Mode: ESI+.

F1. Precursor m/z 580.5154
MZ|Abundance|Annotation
57.0708|33|C4H9+
59.0500|6|C3H7O+
69.0707|6|C5H9+
71.0863|31|C5H11+
73.0657|5|C4H9O+
83.0863|2|
85.1019|26|C6H13+
87.0448|6|C4H7O2+
89.0604|100|
97.1018|6|C7H13+
99.1174|3|
111.1173|3|
117.0914|3|
133.0862|59|
177.1127|16|
283.1756|12|C12H27O7+
311.2952|5|C20H39O2+
563.4888|12|C32H67O7+ (loss of NH3)
What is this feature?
C32H70NO7+; most likely C32H66O7 as [M+NH4]+. No structure assigned. Likely class: Organooxygen compounds. (p = 0.80). Eluted at 18.5 min.
Structure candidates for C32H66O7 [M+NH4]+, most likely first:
CCCCCCCCCCOCCOCCOCCOCCOCCOCCOCCCCCCCCCC: 10%
CCCCCCCCCCCCCCCCCCCCOCCOCCOCCOCCOCCOCCO (in silico): 10%
none of these: 80%

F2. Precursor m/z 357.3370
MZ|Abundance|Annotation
55.0552|1|
57.0708|12|C4H9+
67.0551|2|
69.0707|2|
71.0863|9|C5H11+
81.0705|5|C6H9+
83.0862|5|C6H11+
85.1019|6|C6H13+
95.0165|3|
95.0862|7|C7H11+
97.1018|3|
109.1017|4|C8H13+
123.1172|2|
239.2370|3|
283.2635|100|C18H35O2+ (loss of C4H10O)
339.2292|2|
What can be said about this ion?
[M+H]+ of C22H44O3; probably 2-butoxyethyl hexadecanoate, CCCCCCCCCCCCCCCC(=O)OCCOCCCC or a near isomer. Likely class: Fatty Acyls. (p = 0.80). Eluted at 18.5 min.
Structure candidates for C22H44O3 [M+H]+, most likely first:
2-butoxyethyl hexadecanoate, CCCCCCCCCCCCCCCC(=O)OCCOCCCC: 80%
none of these: 20%

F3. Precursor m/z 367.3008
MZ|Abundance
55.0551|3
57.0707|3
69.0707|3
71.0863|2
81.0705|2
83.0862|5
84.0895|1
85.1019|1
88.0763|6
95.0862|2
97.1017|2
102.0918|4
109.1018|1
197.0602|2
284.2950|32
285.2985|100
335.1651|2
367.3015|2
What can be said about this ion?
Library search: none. No formula scored well. Fragments with one fitting formula: 88.0763 C4H10NO+, 83.0862 C6H11+. Eluted at 18.4 min.

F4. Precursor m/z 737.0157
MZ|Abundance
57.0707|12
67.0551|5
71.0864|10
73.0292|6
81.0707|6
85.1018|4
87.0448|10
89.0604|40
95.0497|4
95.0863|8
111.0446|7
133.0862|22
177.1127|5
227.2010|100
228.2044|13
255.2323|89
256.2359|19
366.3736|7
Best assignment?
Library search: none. No formula scored well. Fragments with one fitting formula: 133.0862 C6H13O3+, 111.0446 C6H7O2+, 95.0863 C7H11+, 89.0604 C4H9O2+, 87.0448 C4H7O2+, 81.0707 C6H9+, 73.0292 C3H5O2+, 71.0864 C5H11+, 67.0551 C5H7+, 57.0707 C4H9+. Commonly read as 133.0862 (polyethylene glycol unit), 89.0604 (polyethylene glycol unit), though other structures fit. Eluted at 18.4 min.

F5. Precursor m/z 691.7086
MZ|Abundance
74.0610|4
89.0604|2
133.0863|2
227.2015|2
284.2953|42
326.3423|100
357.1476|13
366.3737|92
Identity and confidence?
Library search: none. Formula candidates: C45H91N2O2+, score 0.68. The first would be C45H90N2O2 as [M+H]+. Under C45H91N2O2+: assigned ions: 366.3737 C24H48NO+, 326.3423 C21H44NO+, 284.2953 C18H38NO+. Eluted at 18.4 min.

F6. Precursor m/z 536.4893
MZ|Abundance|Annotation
57.0708|27|C4H9+
71.0864|25|C5H11+
85.1019|18|C6H13+
89.0604|100|
97.1015|7|C7H13+
133.0862|61|
177.1125|9|
200.9702|7|
214.9861|34|
215.9858|20|
216.9652|10|
230.9811|15|
231.9810|12|
232.9966|10|
233.9958|9|
239.1491|24|C10H23O6+
248.9915|10|
519.4625|18|C30H63O6+ (loss of NH3)
Identity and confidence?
C30H66NO6+; most likely C30H62O6 as [M+NH4]+. No structure assigned. (p = 0.75). Eluted at 18.5 min.
Structure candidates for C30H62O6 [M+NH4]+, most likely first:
CCCCCCCCCCOCCOCCOCCOCCOCCOCCCCCCCCCC: 33%
CCCCCCCCCCCCOCCOCCOCCOCCOCCOCCCCCCCC: 8%
CCCCCCCCCCCCCOCCOCCOCCOCCOCCOCCCCCCC: 6%
CCCCCCCCCCC(CCCCCCCC)COCCOCCOCCOCCOCCO: 4%
CCCCCCCCCCCCCCCCOCCOCCOCCOCCOCCOCCCC: 4%
none of these: 45%

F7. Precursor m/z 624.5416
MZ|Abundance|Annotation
57.0708|22|C4H9+
69.0706|5|C5H9+
71.0863|21|C5H11+
73.0656|8|C4H9O+
83.0862|6|C6H11+
85.1018|19|C6H13+
87.0447|5|C4H7O2+
89.0604|100|
97.1017|6|C7H13+
111.1173|3|
117.0915|5|C6H13O2+
133.0862|47|
177.1125|20|
227.2007|2|
298.3472|2|
311.2950|5|C20H39O2+
327.2014|7|
607.5149|5|C34H71O8+ (loss of NH3)
Annotation?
C34H74NO8+; most likely C34H70O8 as [M+NH4]+. No structure assigned. (p = 0.88). Eluted at 18.5 min.
Structure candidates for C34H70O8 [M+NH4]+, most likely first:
CCCCCCCCCCCCCCCCCCCCOCCOCCOCCOCCOCCOCCOCCO (in silico): 15%
CC(C)CCCC(C)CCCC(C)CCCC(C)CCOCCOCCOCCOCCOCCOCCOCCO: 9%
none of these: 76%

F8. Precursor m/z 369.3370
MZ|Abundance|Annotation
57.0707|100|C4H9+
71.0500|10|C4H7O+
71.0862|8|C5H11+
81.0705|5|C6H9+
85.0291|4|C4H5O2+
85.0656|5|C5H9O+
85.1018|6|C6H13+
89.0239|4|C3H5O3+
95.0863|3|
99.0446|16|C5H7O2+
109.0654|5|C7H9O+
117.0549|2|
127.0757|45|C7H11O2+
145.0862|44|C7H13O3+
149.0453|4|
167.0557|6|
299.0614|2|
324.3264|12|
Identity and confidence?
C23H45O3+; most likely C23H44O3 as [M+H]+. No structure assigned. (p = 0.89). Eluted at 18.5 min.

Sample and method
Mass spectrometer: Q Exactive
Run details: run type: blank
Title: Tiny Earth JGI strains Batch 1
